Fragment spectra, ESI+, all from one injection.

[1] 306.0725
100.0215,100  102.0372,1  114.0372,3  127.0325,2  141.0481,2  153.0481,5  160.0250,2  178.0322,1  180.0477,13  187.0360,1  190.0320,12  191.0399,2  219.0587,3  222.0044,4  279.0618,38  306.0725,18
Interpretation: C14H16N3OS2+; most likely C14H15N3OS2 as [M+H]+. No structure assigned. Confidence 0.74. Observed at 5.0 min.
Candidates for C14H15N3OS2 [M+H]+, with the chance of each: CN1C(C#N)CSC1C1CSC(c2ccccc2O)=N1 (in silico): 0.16 | something else: 0.84
Peaks: 306.0725 precursor | 279.0618 C13H15N2OS2+ (loss of HCN) | 190.0320 C10H8NOS+ | 180.0477 C9H10NOS+ | 153.0481 C7H9N2S+ | 100.0215 C4H6NS+

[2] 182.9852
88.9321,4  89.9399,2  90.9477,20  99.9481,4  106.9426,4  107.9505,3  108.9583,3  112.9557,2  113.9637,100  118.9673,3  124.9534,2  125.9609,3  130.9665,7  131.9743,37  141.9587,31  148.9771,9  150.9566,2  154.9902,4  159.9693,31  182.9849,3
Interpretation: Reads as inorganic or metal-containing ion. Confidence 0.80. Observed at 5.0 min.

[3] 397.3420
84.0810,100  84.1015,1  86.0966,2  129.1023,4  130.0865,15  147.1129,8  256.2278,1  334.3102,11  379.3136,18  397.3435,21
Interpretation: C23H45N2O3+; most likely C23H44N2O3 as [M+H]+. No structure assigned. Class: Carboxylic acids and derivatives. Confidence 0.94. Observed at 5.1 min.
Peaks: 397.3435 precursor | 334.3102 C22H40NO+ (loss of CH5NO2) | 147.1129 C6H15N2O2+ | 130.0865 C6H12NO2+ | 129.1023 C6H13N2O+ | 84.0810 C5H10N+

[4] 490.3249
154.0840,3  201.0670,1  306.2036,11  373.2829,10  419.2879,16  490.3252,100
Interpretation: C25H45N3NaO5+; most likely C25H45N3O5 as [M+Na]+. No structure assigned. Confidence 0.78. Observed at 5.1 min.
Peaks: 490.3252 precursor | 419.2879 C22H40N2NaO4+ (loss of C3H5NO) | 373.2829 C21H38N2NaO2+ | 306.2036 C16H29NNaO3+ | 154.0840 C6H13NNaO2+

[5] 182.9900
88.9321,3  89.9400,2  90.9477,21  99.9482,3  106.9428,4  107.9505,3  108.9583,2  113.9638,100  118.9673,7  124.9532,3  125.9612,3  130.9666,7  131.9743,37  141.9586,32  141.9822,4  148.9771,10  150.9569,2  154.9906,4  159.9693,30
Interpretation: Reads as inorganic or metal-containing ion. Confidence 0.80. Observed at 5.1 min.

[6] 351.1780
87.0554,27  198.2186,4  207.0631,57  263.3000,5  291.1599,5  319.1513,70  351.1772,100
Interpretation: Ion formula probably C17H28NaO6+. Confidence 0.67. Observed at 5.2 min.
Peaks: 351.1772 precursor | 319.1513 C16H24NaO5+ (loss of CH4O) | 291.1599 C17H23O4+ (loss of H5NaO2) | 207.0631 C9H12NaO4+

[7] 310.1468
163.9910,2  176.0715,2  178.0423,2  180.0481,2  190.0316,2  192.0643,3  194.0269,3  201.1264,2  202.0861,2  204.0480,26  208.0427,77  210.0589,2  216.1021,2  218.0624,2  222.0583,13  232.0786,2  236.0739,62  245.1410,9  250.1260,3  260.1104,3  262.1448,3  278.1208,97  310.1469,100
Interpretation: Ion formula probably C16H24NO3S+. Confidence 0.51. Observed at 5.2 min.
Peaks: 310.1469 precursor | 278.1208 C15H20NO2S+ (loss of CH4O) | 236.0739 C12H14NO2S+ (loss of C4H10O) | 222.0583 C11H12NO2S+ (loss of C5H12O) | 208.0427 C10H10NO2S+

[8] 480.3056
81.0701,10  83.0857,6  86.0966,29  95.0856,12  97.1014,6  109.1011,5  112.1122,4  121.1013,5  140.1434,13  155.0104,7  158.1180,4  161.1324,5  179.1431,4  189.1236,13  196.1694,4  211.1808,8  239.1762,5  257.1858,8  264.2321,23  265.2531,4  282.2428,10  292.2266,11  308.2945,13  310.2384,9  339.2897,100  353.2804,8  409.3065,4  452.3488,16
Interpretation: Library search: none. No confident formula. Low-mass fragments fit 140.1434 C9H18N+, 109.1011 C8H13+, 97.1014 C7H13+, 95.0856 C7H11+, 86.0966 C5H12N+, 83.0857 C6H11+, 81.0701 C6H9+. Possible markers: 86.0966 (leucine or isoleucine immonium). Observed at 5.2 min.

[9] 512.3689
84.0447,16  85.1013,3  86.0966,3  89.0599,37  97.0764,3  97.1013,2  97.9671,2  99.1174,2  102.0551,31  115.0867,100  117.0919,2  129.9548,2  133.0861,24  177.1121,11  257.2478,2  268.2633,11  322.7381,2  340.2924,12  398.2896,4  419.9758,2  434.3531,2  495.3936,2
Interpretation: C27H50N3O6+; most likely C27H49N3O6 as [M+H]+. No structure assigned. Class: Carboxylic acids and derivatives. A better scan would help confirm this. Confidence 0.86. Observed at 5.2 min.
Peaks: 398.2896 C22H40NO5+ | 268.2633 C17H34NO+ | 115.0867 C5H11N2O+ | 102.0551 C4H8NO2+ | 84.0447 C4H6NO+

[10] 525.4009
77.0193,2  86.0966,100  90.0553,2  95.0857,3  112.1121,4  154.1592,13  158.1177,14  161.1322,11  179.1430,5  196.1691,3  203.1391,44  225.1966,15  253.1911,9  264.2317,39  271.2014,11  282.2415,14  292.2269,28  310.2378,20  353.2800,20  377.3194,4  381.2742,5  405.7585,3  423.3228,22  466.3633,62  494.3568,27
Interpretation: Ion formula probably C28H53N4O5+. Confidence 0.82. Observed at 5.2 min.
Peaks: 466.3633 C26H48N3O4+ (loss of C2H5NO) | 423.3228 C24H43N2O4+ | 381.2742 C21H37N2O4+ | 353.2800 C20H37N2O3+ | 310.2378 C18H32NO3+ | 292.2269 C18H30NO2+ | 271.2014 C14H27N2O3+ | 264.2317 C17H30NO+ | 253.1911 C14H25N2O2+ | 225.1966 C13H25N2O+ | 203.1391 C9H19N2O3+ | 179.1430 C12H19O+ | 161.1322 C12H17+ | 158.1177 C8H16NO2+ | 154.1592 C10H20N+ | 112.1121 C7H14N+ | 86.0966 C5H12N+

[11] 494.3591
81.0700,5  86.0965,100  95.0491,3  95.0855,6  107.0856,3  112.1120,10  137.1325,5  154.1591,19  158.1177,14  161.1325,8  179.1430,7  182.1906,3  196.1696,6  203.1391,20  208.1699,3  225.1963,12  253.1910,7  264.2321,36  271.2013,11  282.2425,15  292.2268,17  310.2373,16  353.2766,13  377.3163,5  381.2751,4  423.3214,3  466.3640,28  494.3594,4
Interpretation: C27H48N3O5+; most likely C27H47N3O5 as [M+H]+. No structure assigned. Confidence 0.81. Observed at 5.3 min.
Peaks: 494.3594 precursor | 466.3640 C26H48N3O4+ (loss of CO) | 381.2751 C21H37N2O4+ | 377.3163 C23H41N2O2+ | 310.2373 C18H32NO3+ | 292.2268 C18H30NO2+ | 282.2425 C17H32NO2+ | 271.2013 C14H27N2O3+ | 264.2321 C17H30NO+ | 253.1910 C14H25N2O2+ | 225.1963 C13H25N2O+ | 203.1391 C9H19N2O3+ | 196.1696 C12H22NO+ | 179.1430 C12H19O+ | 161.1325 C12H17+ | 158.1177 C8H16NO2+ | 154.1591 C10H20N+ | 137.1325 C10H17+ | 112.1120 C7H14N+ | 95.0855 C7H11+ | 86.0965 C5H12N+ | 81.0700 C6H9+

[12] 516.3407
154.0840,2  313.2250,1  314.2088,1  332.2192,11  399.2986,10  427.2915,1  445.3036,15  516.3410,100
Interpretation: C27H47N3NaO5+; most likely C27H47N3O5 as [M+Na]+. No structure assigned. Confidence 0.78. Observed at 5.3 min.
Peaks: 516.3410 precursor | 445.3036 C24H42N2NaO4+ (loss of C3H5NO) | 399.2986 C23H40N2NaO2+ | 154.0840 C6H13NNaO2+

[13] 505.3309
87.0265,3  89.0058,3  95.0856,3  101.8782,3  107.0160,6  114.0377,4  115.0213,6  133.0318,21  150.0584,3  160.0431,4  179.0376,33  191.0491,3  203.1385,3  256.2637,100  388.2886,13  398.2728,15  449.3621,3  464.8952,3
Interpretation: C25H49N2O6S+; most likely C25H48N2O6S as [M+H]+. No structure assigned. Confidence 0.80. Observed at 5.3 min.
Candidates for C25H48N2O6S [M+H]+, with the chance of each: CCCCCCCCCCCCCCCC(=O)NC(CSCC(O)CO)C(=O)NC(C)C(=O)O (in silico): 0.15 | something else: 0.85
Peaks: 398.2728 C22H40NO3S+ | 388.2886 C21H42NO3S+ | 256.2637 C16H34NO+ | 179.0376 C6H11O4S+ | 160.0431 C6H10NO2S+ | 133.0318 C5H9O2S+ | 115.0213 C5H7OS+ | 107.0160 C3H7O2S+

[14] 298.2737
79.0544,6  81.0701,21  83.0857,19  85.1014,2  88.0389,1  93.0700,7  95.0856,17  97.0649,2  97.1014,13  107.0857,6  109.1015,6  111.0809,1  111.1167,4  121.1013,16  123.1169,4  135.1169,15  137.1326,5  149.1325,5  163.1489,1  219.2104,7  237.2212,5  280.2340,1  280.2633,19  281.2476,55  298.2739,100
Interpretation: A weak lead: NAE 16:1, C18H35NO2, [M+H]+. Confidence 0.95. Observed at 5.3 min.
Peaks: 298.2739 precursor | 281.2476 C18H33O2+ (loss of NH3) | 280.2633 C18H34NO+ (loss of H2O) | 237.2212 C16H29O+ (loss of C2H7NO) | 219.2104 C16H27+ (loss of C2H9NO2) | 149.1325 C11H17+ | 137.1326 C10H17+ | 135.1169 C10H15+ | 123.1169 C9H15+ | 121.1013 C9H13+ | 111.1167 C8H15+ | 109.1015 C8H13+ | 107.0857 C8H11+ | 97.1014 C7H13+ | 95.0856 C7H11+ | 93.0700 C7H9+ | 83.0857 C6H11+ | 81.0701 C6H9+ | 79.0544 C6H7+

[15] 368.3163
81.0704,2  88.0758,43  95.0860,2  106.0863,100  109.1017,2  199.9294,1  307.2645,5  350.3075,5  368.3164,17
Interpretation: Likely the lipid FA 18:2 amide of diethanolamine (C22H41NO3, [M+H]+). Confidence 0.70. Observed at 5.4 min.
Peaks: 368.3164 precursor | 106.0863 C4H12NO2+ | 88.0758 C4H10NO+

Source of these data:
Listed for the study as a whole: Pseudomonas, Bacillus
Instrument: Q Exactive
Medium: LB
Time: 96 hours
Title: Pseud Bac timecourse
